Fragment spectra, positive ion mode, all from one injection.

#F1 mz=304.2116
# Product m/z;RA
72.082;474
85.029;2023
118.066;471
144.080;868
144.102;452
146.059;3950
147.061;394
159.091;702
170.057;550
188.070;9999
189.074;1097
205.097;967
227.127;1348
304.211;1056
Ion formula probably C15H30NO5+. The call may need more than this one scan. Some main peaks are unassigned, so the spectrum may be mixed. It comes off at 2.9 min.

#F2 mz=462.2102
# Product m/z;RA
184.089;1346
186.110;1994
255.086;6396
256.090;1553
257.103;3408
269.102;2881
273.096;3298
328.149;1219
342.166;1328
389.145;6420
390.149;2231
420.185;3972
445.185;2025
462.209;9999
No confident formula. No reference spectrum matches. It comes off at 2.9 min.

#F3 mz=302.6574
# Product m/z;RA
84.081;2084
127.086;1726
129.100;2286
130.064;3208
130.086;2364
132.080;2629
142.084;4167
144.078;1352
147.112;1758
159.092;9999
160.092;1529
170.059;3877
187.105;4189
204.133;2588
Fragments with one fitting formula: 84.081 C5H10N+. No confident formula. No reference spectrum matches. It comes off at 2.7 min.

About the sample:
Source given for the study: food metagenome
MS platform: maXis
Material: small trout 14
Title: GFOP - subsets - Qemistree
MassIVE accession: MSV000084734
